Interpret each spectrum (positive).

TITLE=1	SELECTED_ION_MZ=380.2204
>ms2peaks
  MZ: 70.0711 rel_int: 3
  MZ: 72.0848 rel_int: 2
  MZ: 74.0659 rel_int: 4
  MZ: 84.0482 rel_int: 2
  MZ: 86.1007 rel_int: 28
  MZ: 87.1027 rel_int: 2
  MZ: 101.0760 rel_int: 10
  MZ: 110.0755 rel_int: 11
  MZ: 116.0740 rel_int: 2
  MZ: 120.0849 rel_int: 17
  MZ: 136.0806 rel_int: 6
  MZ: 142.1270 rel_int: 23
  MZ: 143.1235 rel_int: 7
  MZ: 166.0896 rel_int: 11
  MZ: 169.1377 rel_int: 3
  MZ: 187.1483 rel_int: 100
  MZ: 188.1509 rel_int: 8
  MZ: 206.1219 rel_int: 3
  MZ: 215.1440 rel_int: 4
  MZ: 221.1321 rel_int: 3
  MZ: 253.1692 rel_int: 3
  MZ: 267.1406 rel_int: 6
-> Ion C19H30N3O5+, likely [M+H]+ of C19H29N3O5; structure open. Estimated probability 0.91. Eluted at 3.5 min.
Peak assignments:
m/z 267.1406 C18H19O2+
m/z 187.1483 C14H19+
Ranked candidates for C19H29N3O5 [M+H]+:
Thr-Leu-Phe, CC(C)CC(NC(=O)C(N)C(C)O)C(=O)NC(Cc1ccccc1)C(=O)O, p=0.12
Thr-Ile-Phe, CCC(C)C(NC(=O)C(N)C(C)O)C(=O)NC(Cc1ccccc1)C(=O)O, p=0.11
not listed, p=0.77

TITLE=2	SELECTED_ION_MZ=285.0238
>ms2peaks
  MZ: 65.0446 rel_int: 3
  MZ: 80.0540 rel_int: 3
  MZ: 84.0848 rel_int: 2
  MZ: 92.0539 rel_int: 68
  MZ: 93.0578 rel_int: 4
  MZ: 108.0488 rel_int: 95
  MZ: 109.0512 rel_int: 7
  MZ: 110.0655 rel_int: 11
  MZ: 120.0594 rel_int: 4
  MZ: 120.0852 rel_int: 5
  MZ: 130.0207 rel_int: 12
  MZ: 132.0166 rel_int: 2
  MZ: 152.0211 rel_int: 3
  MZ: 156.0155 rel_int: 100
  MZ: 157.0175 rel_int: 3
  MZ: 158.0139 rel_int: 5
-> [M+H]+ of C10H9ClN4O2S, probably Sulfachloropyridazine, Nc1ccc(S(=O)(=O)Nc2ccc(Cl)nn2)cc1. Eluted at 3.4 min.

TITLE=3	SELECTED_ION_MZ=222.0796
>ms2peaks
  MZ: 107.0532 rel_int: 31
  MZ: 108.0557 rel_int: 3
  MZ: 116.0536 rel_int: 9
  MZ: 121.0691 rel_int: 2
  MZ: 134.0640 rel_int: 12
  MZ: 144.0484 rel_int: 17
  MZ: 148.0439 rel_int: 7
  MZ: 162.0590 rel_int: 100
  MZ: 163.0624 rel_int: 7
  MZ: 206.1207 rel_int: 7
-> Ion C8H16NO4S+, likely [M+H]+ of C8H15NO4S; structure open. Estimated probability 0.80. Eluted at 3.4 min.
Peak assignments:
m/z 162.0590 C6H12NO2S+
m/z 148.0439 C5H10NO2S+
m/z 144.0484 C6H10NOS+
m/z 134.0640 C5H12NOS+
m/z 116.0536 C5H10NS+
m/z 107.0532 C4H11OS+

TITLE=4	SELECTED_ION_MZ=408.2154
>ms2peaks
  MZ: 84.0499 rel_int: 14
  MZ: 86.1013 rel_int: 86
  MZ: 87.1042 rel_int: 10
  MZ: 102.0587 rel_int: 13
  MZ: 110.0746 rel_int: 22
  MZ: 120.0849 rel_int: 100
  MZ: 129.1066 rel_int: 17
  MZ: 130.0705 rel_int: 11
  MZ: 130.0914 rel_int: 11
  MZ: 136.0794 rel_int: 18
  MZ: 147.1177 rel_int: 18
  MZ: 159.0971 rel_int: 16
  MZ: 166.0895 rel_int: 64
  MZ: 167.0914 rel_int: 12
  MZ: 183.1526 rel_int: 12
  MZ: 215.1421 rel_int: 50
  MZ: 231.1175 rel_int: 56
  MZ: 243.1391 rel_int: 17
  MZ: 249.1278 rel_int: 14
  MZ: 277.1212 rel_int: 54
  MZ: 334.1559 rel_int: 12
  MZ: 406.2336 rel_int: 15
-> Tentative composition C20H30N3O6+. A better scan would help confirm this. Some main peaks are unassigned, so the spectrum may be mixed. Eluted at 3.5 min.

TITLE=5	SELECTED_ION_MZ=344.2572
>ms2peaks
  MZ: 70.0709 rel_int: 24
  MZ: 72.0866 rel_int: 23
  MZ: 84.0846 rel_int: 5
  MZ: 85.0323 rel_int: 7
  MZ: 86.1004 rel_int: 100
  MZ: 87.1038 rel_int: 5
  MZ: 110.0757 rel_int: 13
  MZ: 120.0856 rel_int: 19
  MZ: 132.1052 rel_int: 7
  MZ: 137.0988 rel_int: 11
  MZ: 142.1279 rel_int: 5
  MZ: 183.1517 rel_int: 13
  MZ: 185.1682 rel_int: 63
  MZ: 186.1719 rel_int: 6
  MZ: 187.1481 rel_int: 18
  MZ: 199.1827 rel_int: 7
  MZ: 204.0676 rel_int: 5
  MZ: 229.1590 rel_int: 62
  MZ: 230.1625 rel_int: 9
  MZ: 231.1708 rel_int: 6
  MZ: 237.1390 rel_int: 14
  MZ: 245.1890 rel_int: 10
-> Ion C17H34N3O4+, likely [M+H]+ of C17H33N3O4; structure open. Some main peaks are unassigned, so the spectrum may be mixed. Eluted at 3.5 min.

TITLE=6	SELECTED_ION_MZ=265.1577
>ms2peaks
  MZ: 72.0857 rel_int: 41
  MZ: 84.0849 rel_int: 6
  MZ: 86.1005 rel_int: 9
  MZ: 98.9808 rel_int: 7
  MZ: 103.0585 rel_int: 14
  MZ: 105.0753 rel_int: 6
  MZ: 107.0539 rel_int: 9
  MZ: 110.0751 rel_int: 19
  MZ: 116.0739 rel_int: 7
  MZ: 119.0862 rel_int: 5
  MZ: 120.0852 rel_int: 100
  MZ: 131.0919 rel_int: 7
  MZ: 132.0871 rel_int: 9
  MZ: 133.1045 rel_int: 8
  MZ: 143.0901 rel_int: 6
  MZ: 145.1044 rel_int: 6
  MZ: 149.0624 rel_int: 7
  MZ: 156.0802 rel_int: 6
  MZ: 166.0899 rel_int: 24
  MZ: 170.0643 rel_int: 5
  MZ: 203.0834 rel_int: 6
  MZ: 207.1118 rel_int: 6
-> The ion is C14H21N2O3+. Some main peaks are unassigned, so the spectrum may be mixed. Eluted at 3.5 min.

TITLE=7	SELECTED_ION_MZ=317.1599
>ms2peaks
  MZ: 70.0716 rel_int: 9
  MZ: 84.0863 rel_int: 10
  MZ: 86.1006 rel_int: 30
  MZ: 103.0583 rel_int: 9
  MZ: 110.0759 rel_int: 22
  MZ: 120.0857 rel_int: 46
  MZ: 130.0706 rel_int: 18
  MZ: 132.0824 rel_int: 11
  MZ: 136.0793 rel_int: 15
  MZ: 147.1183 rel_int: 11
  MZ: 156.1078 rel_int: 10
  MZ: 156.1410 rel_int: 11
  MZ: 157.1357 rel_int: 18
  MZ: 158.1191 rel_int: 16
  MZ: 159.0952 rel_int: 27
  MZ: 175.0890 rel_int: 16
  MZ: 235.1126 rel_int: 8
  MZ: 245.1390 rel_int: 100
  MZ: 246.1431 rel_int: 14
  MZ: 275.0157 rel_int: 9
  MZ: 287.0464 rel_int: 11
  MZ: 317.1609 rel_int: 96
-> Unassigned. Eluted at 3.5 min.

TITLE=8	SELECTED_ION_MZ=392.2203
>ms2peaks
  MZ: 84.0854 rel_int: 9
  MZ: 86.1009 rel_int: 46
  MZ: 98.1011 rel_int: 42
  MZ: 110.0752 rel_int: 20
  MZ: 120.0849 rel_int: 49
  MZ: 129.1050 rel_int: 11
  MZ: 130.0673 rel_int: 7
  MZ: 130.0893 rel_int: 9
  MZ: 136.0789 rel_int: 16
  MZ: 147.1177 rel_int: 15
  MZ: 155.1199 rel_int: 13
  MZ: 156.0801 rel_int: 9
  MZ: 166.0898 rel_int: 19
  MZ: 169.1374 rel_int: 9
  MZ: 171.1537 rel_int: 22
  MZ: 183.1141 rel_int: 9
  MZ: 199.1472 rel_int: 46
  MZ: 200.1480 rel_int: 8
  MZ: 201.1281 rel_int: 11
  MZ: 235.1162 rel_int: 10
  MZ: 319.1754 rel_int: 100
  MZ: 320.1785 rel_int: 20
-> No annotation. Eluted at 3.5 min.

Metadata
Source: Mus musculus
Instrument: impact
Study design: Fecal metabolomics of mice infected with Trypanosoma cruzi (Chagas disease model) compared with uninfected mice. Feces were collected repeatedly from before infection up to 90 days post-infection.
Treatment: uninfected control
Extract: 50% methanol
Material: feces
Time: day 24 post-infection
Latitude and longitude as deposited: 32.84 N, 117.26 W
Health: healthy
Infection phase: post
Method: LC-MS C18 positive ESI, maXis Impact
MassIVE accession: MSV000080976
